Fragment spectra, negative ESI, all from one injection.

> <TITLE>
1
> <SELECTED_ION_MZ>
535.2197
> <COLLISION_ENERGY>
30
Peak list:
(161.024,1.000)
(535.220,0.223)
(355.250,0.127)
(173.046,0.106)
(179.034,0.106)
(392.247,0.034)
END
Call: Tentative composition C27H35O11-. Observed at 257 s.
Fragment ions: 161.024 = C9H5O3-; 173.046 = C7H9O5-; 535.220 = C27H35O11- (precursor)

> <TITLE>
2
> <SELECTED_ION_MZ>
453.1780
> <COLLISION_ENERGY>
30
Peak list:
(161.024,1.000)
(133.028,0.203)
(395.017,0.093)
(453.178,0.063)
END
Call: Tentative composition C22H29O10-. Observed at 249 s.
Ranked candidates: CC1(C)OCC(COC(=O)COc2ccc(OCC(=O)OCC3COC(C)(C)O3)cc2)O1 as [M-H]-: 0.14; COC1CC2(CCC(COC(=O)C=Cc3ccc(O)c(O)c3)CC2O)C(OC)O1 as [M+HCOO]-: 0.04; other: 0.82
Fragment ions: 161.024 = C9H5O3-; 453.178 = C22H29O10- (precursor)

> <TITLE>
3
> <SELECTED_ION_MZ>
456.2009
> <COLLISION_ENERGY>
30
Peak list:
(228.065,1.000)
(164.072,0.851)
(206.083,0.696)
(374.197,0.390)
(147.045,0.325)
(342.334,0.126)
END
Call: Likely formula C23H33NO7 ([M+Na-2H]-, ion C23H31NNaO7-). This ion alone may not settle the call. Observed at 264 s.
Fragment ions: 147.045 = C9H7O2-; 164.072 = C9H10NO2-; 206.083 = C11H12NO3-; 228.065 = C11H11NNaO3-; 374.197 = C21H28NO5-

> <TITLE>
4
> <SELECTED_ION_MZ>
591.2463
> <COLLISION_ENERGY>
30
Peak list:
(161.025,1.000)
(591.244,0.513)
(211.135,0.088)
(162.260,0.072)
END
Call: Likely formula C30H40O12 ([M-H]-, ion C30H39O12-). This scan alone may not settle the call. Observed at 278 s.
Fragment ions: 161.025 = C9H5O3-; 591.244 = C30H39O12- (precursor)

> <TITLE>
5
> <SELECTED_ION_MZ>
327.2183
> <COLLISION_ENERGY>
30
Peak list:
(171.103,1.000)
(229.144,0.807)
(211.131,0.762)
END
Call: A weak lead: FA 18:2;O3, C18H32O5, [M-H]-. This scan alone may not settle the call. Observed at 269 s.
Fragment ions: 171.103 = C9H15O3-; 229.144 = C12H21O4-

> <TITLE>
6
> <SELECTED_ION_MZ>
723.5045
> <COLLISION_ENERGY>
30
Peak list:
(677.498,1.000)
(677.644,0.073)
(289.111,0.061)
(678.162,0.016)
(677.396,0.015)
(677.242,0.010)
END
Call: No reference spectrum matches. No formula scored well. Losses from the precursor: CH2O2 to 677.498. Observed at 248 s.

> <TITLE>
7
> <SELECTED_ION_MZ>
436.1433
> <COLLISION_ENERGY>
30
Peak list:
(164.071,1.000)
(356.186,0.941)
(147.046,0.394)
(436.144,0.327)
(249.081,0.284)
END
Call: Tentative composition C19H27NNaO7S-. This ion alone may not settle the call. Observed at 267 s.

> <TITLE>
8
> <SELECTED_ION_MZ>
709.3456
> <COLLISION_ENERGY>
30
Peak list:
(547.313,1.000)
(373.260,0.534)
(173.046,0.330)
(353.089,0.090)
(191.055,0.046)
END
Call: Tentative composition C36H53O14-. Observed at 261 s.
Fragment ions: 353.089 = C16H17O9-; 373.260 = C20H37O6-; 547.313 = C27H47O11-

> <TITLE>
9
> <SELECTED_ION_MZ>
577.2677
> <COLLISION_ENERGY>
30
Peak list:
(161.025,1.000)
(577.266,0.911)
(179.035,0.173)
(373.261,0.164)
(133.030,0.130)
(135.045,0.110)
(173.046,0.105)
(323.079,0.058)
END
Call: Likely formula C30H42O11 ([M-H]-, ion C30H41O11-). This scan alone may not settle the call. Observed at 254 s.
Fragment ions: 133.030 = C8H5O2-; 135.045 = C8H7O2-; 161.025 = C9H5O3-; 173.046 = C7H9O5-; 179.035 = C9H7O4-; 577.266 = C30H41O11- (precursor)

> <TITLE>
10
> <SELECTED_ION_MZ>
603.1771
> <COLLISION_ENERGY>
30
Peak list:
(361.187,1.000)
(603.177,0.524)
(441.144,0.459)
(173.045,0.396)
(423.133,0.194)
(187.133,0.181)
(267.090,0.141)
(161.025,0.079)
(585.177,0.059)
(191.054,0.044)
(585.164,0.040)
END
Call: Tentative composition C26H35O14S-. Observed at 246 s.
Fragment ions: 173.045 = C7H9O5-; 187.133 = C10H19O3-; 191.054 = C11H11OS-; 267.090 = C10H19O6S-; 361.187 = C17H29O8-; 423.133 = C17H27O10S-; 441.144 = C17H29O11S-; 603.177 = C26H35O14S- (precursor)

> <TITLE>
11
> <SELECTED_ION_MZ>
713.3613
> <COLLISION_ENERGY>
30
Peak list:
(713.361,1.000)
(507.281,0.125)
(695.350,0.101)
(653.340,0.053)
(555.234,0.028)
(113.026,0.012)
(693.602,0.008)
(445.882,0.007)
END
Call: Tentative composition C32H57O17-. This scan alone may not settle the call. Observed at 279 s.
Fragment ions: 507.281 = C24H43O11-; 653.340 = C30H53O15-; 695.350 = C32H55O16-; 713.361 = C32H57O17- (precursor)

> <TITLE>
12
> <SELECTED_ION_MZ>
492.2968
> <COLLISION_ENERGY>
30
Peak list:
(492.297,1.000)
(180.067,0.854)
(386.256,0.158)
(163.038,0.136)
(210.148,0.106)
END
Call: Tentative composition C27H42NO7-. Likely class: Carboxylic acids and derivatives. Observed at 266 s.
Fragment ions: 180.067 = C9H10NO3-; 386.256 = C20H36NO6-; 492.297 = C27H42NO7- (precursor)

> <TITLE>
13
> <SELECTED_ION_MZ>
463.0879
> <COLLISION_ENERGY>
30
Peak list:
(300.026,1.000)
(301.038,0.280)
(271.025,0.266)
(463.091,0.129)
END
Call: [M-H]- of C21H20O12; probably Hyperoside, O=c1c(OC2OC(CO)C(O)C(O)C2O)c(-c2ccc(O)c(O)c2)oc2cc(O)cc(O)c12 or a near isomer. Observed at 274 s.
Ranked candidates for C21H20O12 [M-H]-: Hyperoside, O=c1c(OC2OC(CO)C(O)C(O)C2O)c(-c2ccc(O)c(O)c2)oc2cc(O)cc(O)c12: 0.28; Isoquercitroside, O=c1c(OC2OC(C(O)CO)C(O)C2O)c(-c2ccc(O)c(O)c2)oc2cc(O)cc(O)c12: 0.09; other: 0.63
Fragment ions: 300.026 = C15H8O7-•; 463.091 = C21H19O12- (precursor)

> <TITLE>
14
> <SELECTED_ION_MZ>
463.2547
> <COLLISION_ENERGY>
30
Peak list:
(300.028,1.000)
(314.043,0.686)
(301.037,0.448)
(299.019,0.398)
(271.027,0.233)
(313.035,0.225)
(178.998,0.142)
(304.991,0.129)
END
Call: Tentative composition C22H39O10-. This scan alone may not settle the call. Some main peaks are unassigned, so the spectrum may be mixed. Observed at 252 s.

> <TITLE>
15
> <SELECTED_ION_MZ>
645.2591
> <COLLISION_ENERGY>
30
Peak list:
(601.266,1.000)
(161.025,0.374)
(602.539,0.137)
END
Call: Tentative composition C33H41O13-. This scan alone may not settle the call. Observed at 274 s.
Fragment ions: 161.025 = C9H5O3-; 601.266 = C32H41O11-

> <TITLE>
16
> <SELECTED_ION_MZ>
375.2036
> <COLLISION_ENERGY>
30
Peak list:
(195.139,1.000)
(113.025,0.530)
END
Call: Likely formula C18H32O8 ([M-H]-, ion C18H31O8-). Observed at 259 s.
Ranked candidates for C18H32O8 [M-H]-: O=C(O)CCCCCCCC=CCCOC1OC(CO)C(O)C(O)C1O: 0.16; other: 0.84
Fragment ions: 113.025 = C5H5O3-; 195.139 = C12H19O2-

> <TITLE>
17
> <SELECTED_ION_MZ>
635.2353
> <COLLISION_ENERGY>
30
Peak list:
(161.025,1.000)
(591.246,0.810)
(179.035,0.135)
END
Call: Likely formula C31H40O14 ([M-H]-, ion C31H39O14-). Observed at 276 s.
Fragment ions: 161.025 = C9H5O3-; 179.035 = C9H7O4-; 591.246 = C30H39O12-

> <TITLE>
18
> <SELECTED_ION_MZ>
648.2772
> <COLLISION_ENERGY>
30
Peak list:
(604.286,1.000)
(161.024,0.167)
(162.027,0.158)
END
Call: Tentative composition C33H43O13-. What was isolated is the M+1 isotope of that ion. Observed at 273 s.

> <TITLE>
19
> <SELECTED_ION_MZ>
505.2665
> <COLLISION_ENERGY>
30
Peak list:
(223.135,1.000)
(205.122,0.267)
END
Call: Tentative composition C24H41O11-. This scan alone may not settle the call. Observed at 262 s.

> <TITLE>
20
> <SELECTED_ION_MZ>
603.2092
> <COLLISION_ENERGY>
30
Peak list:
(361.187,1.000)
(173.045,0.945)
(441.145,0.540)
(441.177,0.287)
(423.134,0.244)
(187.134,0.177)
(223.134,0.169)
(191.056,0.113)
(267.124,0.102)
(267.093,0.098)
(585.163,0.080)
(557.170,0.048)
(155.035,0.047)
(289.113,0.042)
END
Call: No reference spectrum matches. Tentative formulas, best first: C23H40O16P- (93% of fragment height). The spectrum may be mixed. Observed at 249 s.

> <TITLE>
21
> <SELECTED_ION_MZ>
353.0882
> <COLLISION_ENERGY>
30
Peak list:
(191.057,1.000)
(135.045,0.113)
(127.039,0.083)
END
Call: [M-H]- of C16H18O9: Chlorogenic Acid, O=C(C=Cc1ccc(O)c(O)c1)OC1CC(O)(C(=O)O)CC(O)C1O, or an isomer much like it. Observed at 258 s.
Ranked candidates for C16H18O9 [M-H]-: Chlorogenic Acid, O=C(C=Cc1ccc(O)c(O)c1)OC1CC(O)(C(=O)O)CC(O)C1O: 0.44; other: 0.56
Fragment ions: 135.045 = C8H7O2-; 191.057 = C7H11O6-

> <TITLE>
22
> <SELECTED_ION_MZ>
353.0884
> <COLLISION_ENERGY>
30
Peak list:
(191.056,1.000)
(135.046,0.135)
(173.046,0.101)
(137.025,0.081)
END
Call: [M-H]- of C16H18O9, probably Chlorogenic Acid, O=C(C=Cc1ccc(O)c(O)c1)OC1CC(O)(C(=O)O)CC(O)C1O. Observed at 269 s.
Ranked candidates for C16H18O9 [M-H]-: Chlorogenic Acid, O=C(C=Cc1ccc(O)c(O)c1)OC1CC(O)(C(=O)O)CC(O)C1O: 0.88; other: 0.12
Fragment ions: 135.046 = C8H7O2- (piece *C=Cc1ccc(O)c(O)c1); 137.025 = C7H5O3-; 173.046 = C7H9O5- (piece *C1CC(O)(C(=O)O)CC(O)C1O); 191.056 = C7H11O6- quinate

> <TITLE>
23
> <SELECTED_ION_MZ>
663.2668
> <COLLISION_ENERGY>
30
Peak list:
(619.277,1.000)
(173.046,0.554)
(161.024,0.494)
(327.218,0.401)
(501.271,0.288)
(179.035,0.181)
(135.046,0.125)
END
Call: Tentative composition C33H43O14-. Observed at 263 s.
Fragment ions: 135.046 = C8H7O2-; 161.024 = C9H5O3-; 173.046 = C7H9O5-; 179.035 = C9H7O4-; 327.218 = C18H31O5-; 619.277 = C32H43O12-

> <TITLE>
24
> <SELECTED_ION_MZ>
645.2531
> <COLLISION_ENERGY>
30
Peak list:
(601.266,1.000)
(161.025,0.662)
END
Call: Tentative composition C33H41O13-. Observed at 275 s.
Fragment ions: 161.025 = C9H5O3-; 601.266 = C32H41O11-

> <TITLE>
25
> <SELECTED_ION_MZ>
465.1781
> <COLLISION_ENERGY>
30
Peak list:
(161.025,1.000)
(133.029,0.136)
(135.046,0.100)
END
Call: Likely formula C23H30O10 ([M-H]-, ion C23H29O10-). Observed at 252 s.
Fragment ions: 133.029 = C8H5O2-; 135.046 = C8H7O2-; 161.025 = C9H5O3-

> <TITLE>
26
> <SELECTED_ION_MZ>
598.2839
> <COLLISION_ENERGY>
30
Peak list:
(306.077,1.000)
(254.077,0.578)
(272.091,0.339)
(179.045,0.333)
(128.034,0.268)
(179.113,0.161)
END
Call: Tentative composition C28H44N3O9S-. Likely class: Carboxylic acids and derivatives. This scan alone may not settle the call. Observed at 275 s.

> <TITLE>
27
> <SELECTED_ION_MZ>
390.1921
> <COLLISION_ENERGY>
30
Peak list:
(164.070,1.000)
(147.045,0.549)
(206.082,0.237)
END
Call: Tentative composition C21H28NO6-. This scan alone may not settle the call. Observed at 269 s.

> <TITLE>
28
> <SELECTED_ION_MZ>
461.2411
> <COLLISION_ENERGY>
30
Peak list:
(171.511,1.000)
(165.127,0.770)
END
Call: Tentative composition C22H37O10-. This scan alone may not settle the call. Some main peaks are unassigned, so the spectrum may be mixed. Observed at 266 s.

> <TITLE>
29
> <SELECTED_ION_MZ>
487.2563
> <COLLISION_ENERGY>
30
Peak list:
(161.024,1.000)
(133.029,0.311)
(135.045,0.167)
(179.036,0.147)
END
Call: Tentative composition C24H39O10-. Observed at 256 s.
Fragment ions: 133.029 = C8H5O2-; 135.045 = C8H7O2-; 161.024 = C9H5O3-

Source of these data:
Sample origin: Ipomoea batatas
Instrument: Shimadzu LCMS-9030
Extract: 80% methanol
Material: leaves
Strain: Blesbok
Method: reversed-phase C18, negative mode, Shimadzu LCMS-9030 qTOF
Sample metadata: chromatography: Reversed phase; Shim pack Velox C18 (100 x 2.1 mm, 2.7 um)
Study: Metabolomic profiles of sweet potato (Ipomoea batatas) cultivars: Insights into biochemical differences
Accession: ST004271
